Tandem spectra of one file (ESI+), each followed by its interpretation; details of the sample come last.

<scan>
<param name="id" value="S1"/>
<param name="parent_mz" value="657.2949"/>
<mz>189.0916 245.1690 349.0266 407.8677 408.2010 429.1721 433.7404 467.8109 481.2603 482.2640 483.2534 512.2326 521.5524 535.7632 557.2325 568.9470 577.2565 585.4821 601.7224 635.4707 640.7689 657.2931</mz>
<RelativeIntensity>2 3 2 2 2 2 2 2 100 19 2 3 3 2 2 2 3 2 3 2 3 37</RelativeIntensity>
<label>"" "" "" "" "" "" "" "" "C20H42NaO11+" "" "" "" "" "" "" "" "" "" "" "" "" "C26H50NaO17+ (precursor)"</label>
</scan>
Ion C26H50NaO17+, likely [M+Na]+ of C26H50O17; structure open. This scan alone may not settle the call. Retention time: 16.9 min.
Ranked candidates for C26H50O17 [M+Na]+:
O=C(O)C1OC(OCCOCCOCCOCCOCCOCCOCCOCCOCCOCCO)C(O)C(O)C1O (in silico): 0.11
not listed: 0.89

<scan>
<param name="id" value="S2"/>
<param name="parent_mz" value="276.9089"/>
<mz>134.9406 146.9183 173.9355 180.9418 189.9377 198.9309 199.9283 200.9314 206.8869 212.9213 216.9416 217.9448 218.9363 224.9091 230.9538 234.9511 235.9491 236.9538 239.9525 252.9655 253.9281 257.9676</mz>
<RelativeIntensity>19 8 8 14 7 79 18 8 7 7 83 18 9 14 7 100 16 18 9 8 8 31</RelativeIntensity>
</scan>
Reads as inorganic or metal-containing ion. Retention time: 16.2 min.

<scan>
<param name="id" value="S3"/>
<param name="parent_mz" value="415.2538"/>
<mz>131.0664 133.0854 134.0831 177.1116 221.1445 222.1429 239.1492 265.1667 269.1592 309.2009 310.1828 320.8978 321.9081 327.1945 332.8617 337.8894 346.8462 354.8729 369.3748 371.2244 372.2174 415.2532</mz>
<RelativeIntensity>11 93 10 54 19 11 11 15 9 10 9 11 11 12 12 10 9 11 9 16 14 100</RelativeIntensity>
<label>"" "C6H13O3+" "" "C8H17O4+" "" "" "C10H23O6+" "C12H25O6+" "C11H25O7+" "" "" "" "" "" "" "" "" "" "" "C16H35O9+" "" "C18H39O10+ (precursor)"</label>
</scan>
[M+H]+ of C18H38O10; best candidate, uncertain: Nonaethylene glycol, OCCOCCOCCOCCOCCOCCOCCOCCOCCO. Retention time: 17.0 min.
Ranked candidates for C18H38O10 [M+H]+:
Nonaethylene glycol, OCCOCCOCCOCCOCCOCCOCCOCCOCCO: 0.60
not listed: 0.40

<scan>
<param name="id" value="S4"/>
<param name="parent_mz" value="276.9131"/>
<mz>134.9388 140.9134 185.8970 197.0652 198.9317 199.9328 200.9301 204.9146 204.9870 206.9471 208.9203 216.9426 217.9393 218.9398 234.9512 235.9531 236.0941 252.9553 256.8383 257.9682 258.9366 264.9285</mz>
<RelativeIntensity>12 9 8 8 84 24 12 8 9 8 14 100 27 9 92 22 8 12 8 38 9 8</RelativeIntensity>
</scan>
Reads as inorganic or metal-containing ion. Retention time: 14.0 min.

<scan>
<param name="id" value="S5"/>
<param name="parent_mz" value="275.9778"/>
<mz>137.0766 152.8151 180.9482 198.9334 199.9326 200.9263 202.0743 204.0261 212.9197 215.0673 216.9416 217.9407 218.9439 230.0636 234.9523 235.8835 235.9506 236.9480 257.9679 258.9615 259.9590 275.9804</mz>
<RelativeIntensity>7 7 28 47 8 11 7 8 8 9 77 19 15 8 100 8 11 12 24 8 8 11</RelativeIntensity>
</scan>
Reads as inorganic or metal-containing ion. Retention time: 14.6 min.

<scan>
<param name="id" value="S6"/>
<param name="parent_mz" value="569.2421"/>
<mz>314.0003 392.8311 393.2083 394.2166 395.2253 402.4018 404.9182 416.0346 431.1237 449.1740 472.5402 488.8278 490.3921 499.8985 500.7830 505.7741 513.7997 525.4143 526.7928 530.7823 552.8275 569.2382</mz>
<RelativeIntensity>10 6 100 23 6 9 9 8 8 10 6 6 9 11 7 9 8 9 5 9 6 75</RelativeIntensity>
<label>"" "" "C16H34NaO9+" "" "C18H35O9+" "" "" "" "" "" "" "" "" "" "" "" "" "" "" "" "" "C22H42NaO15+ (precursor)"</label>
</scan>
Ion C22H42NaO15+, likely [M+Na]+ of C22H42O15; structure open. This scan alone may not settle the call. Retention time: 15.6 min.
Ranked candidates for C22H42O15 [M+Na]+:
O=C(O)C1OC(OCCOCCOCCOCCOCCOCCOCCOCCO)C(O)C(O)C1O (in silico): 0.11
not listed: 0.89

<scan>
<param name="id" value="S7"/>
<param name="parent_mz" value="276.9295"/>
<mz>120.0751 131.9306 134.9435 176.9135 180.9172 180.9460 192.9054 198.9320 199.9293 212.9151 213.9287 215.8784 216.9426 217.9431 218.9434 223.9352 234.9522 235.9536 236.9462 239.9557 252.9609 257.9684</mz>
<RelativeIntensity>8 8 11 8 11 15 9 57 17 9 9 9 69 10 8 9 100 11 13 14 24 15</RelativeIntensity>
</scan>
Reads as inorganic or metal-containing ion. Retention time: 14.6 min.

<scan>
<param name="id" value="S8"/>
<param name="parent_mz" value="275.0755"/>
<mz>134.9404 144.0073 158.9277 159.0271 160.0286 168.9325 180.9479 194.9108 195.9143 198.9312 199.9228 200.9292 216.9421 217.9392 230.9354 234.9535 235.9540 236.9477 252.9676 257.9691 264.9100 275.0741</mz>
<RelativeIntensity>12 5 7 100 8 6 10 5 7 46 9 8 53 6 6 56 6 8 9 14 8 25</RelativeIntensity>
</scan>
Composition C10H12N4NaO4+; not identified further. Another ion of the same compound would help confirm this. Much of the strong signal is not assigned to this ion. Retention time: 11.7 min.

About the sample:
Organism: Homo sapiens
MS platform: maXis
Study design: Metabolomics of human cystic fibrosis lung tissue samples analysed by mass spectrometry.
Sample: clinical group: cystic fibrosis; material: lung tissue; method: maXis instrument
Data set: CysticFibrosis LungTissue
Repository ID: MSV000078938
